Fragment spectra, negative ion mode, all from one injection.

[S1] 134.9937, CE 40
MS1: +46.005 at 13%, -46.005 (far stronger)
55.0783:0.045; 59.0132:0.045; 60.9924:0.102 [CHO3-]; 63.0054:0.082; 75.0085:0.299; 89.0242:0.069; 116.9830:1.000 [C3HO5-]
Identity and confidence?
Best ion formula, uncertain: C3H3O6-. Retention time: 96 s.

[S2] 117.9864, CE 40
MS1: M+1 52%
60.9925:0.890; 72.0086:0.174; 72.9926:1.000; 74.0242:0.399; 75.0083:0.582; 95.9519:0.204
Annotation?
C3HO5-; most likely C3H2O5 as [M-H]-. No structure assigned. Class: Carboxylic acids and derivatives. The selected precursor is its M+1 isotope peak. Retention time: 96 s.

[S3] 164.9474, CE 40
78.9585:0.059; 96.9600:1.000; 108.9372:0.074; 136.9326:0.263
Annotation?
Reads as inorganic or metal-containing ion. The spectrum may be mixed. Retention time: 97 s.

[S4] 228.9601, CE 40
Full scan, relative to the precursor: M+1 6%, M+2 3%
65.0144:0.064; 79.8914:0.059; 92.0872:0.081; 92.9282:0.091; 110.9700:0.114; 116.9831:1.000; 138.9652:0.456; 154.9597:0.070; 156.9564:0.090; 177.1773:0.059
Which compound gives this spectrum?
Reads as inorganic or metal-containing ion. Retention time: 99 s.

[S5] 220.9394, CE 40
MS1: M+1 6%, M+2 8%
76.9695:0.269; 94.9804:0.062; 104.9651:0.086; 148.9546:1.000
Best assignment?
Reads as inorganic or metal-containing ion. Retention time: 99 s.

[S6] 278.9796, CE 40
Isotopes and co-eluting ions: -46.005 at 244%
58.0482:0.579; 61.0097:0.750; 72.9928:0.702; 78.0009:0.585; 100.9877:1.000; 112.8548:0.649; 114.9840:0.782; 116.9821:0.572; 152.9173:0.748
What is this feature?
Reads as inorganic or metal-containing ion. A better scan would help confirm this. Retention time: 100 s.

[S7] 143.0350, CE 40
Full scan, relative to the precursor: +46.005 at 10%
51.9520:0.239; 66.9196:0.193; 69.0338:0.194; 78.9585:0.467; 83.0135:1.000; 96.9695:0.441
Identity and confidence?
Best ion formula, uncertain: C6H7O4-. Some main peaks are unassigned, so the spectrum may be mixed. Retention time: 100 s.

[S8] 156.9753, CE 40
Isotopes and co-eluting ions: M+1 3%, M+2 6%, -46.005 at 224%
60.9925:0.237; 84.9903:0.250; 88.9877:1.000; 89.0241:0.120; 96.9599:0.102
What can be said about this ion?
Likely magnesium adduct ion: MgC5H2O3Na-. Retention time: 100 s.

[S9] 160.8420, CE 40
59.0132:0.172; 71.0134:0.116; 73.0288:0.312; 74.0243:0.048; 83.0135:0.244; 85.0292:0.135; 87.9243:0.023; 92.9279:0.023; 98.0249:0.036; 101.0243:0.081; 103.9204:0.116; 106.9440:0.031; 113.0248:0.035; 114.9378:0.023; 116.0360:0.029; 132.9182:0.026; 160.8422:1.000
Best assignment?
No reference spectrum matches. Formula: undetermined. Retention time: 101 s.

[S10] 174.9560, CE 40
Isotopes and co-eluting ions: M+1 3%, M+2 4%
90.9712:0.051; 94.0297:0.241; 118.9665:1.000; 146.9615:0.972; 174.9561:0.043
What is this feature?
Likely calcium adduct ion: CaC3H3O6-. Retention time: 102 s.

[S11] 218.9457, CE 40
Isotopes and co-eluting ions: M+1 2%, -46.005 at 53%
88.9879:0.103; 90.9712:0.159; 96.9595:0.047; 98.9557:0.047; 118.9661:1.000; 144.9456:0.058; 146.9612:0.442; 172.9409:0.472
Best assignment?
Reads as inorganic or metal-containing ion. Retention time: 102 s.

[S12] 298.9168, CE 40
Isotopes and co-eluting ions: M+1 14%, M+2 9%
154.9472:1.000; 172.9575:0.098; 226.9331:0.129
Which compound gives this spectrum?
Reads as inorganic or metal-containing ion. Retention time: 102 s.

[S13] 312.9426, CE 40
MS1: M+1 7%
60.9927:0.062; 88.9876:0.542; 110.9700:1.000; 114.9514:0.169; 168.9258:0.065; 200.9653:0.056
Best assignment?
Reads as inorganic or metal-containing ion. Retention time: 103 s.

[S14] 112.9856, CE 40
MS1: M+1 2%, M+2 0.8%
68.9952:1.000 [CF3-]
Identity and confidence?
Likely Trifluoroacetic acid, O=C(O)C(F)(F)F (C2HF3O2, [M-H]-). Class: Carboxylic acids and derivatives. A better scan would help confirm this. Retention time: 104 s.
Candidates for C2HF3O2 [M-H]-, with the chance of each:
- Trifluoroacetic acid, O=C(O)C(F)(F)F, p=77%
- other, p=23%

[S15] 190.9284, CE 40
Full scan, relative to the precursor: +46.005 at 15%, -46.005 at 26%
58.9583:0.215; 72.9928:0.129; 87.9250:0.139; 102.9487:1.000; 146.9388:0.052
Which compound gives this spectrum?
Reads as inorganic or metal-containing ion. Retention time: 105 s.

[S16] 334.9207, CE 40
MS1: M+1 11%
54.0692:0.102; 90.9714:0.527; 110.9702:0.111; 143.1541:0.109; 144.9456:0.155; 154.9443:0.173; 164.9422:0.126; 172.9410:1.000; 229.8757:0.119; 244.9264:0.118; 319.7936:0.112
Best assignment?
Reads as inorganic or metal-containing ion. Retention time: 105 s.

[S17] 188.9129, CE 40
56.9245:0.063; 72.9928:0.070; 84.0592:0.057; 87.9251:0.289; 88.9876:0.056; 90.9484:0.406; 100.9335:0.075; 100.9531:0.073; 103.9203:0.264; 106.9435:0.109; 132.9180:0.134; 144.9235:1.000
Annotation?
Reads as inorganic or metal-containing ion. Retention time: 105 s.

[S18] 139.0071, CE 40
96.9599:1.000 [HO4S-]; 139.0073:0.235 [C3H7O4S- (precursor)]
Identity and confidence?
C3H7O4S-; most likely C3H8O4S as [M-H]-. No structure assigned. Class: Organic sulfuric acids and derivatives. A better scan would help confirm this. Retention time: 106 s.
Candidates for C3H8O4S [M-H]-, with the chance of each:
- propan-2-yl hydrogen sulfate, CC(C)OS(=O)(=O)O, p=24%
- propyl hydrogen sulfate, CCCOS(=O)(=O)O, p=17%
- other, p=59%

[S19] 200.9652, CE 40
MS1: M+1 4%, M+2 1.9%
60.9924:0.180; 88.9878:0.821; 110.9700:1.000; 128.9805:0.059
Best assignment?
Reads as inorganic or metal-containing ion. Retention time: 106 s.

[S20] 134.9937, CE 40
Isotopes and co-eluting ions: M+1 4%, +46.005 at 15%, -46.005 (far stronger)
60.9925:0.189 [CHO3-]; 63.0053:0.253; 72.9926:0.068 [C2HO3-]; 75.0085:0.104; 80.9398:0.050; 89.0235:0.053; 116.9831:1.000 [C3HO5-]; 117.1009:0.047; 130.1103:0.053
What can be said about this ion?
Best ion formula, uncertain: C3H3O6-. Retention time: 107 s.

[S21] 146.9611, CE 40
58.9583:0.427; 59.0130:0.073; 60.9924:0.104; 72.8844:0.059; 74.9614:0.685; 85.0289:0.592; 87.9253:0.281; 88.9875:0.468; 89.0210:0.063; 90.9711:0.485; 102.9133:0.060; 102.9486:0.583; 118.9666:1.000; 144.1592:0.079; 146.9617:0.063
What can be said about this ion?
Reads as inorganic or metal-containing ion. The spectrum may be mixed. Retention time: 107 s.

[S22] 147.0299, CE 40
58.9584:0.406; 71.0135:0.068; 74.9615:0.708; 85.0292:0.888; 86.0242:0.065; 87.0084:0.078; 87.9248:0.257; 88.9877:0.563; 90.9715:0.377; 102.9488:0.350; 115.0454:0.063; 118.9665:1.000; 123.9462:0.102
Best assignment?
The ion is C5H7O5-. Some main peaks are unassigned, so the spectrum may be mixed. The spectrum may be mixed. Retention time: 109 s.

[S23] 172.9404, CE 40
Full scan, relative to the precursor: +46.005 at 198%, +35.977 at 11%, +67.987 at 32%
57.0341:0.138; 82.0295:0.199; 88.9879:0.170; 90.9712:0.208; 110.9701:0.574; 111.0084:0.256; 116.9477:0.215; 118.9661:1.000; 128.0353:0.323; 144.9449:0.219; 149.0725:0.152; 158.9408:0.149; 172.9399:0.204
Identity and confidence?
Reads as inorganic or metal-containing ion. Retention time: 110 s.

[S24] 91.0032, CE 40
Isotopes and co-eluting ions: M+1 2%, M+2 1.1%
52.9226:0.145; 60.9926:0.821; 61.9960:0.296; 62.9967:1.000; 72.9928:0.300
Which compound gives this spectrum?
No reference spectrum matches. Formula: undetermined. Mass differences fit H2O to 72.9928, CH2O to 60.9926. Retention time: 111 s.

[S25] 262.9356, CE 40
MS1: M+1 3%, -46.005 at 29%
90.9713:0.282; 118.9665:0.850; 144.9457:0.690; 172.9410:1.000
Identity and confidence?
Reads as inorganic or metal-containing ion. Retention time: 112 s.

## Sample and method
Sample origin: Canis lupus familiaris
Instrument: Thermo Q Exactive Orbitrap
Sample: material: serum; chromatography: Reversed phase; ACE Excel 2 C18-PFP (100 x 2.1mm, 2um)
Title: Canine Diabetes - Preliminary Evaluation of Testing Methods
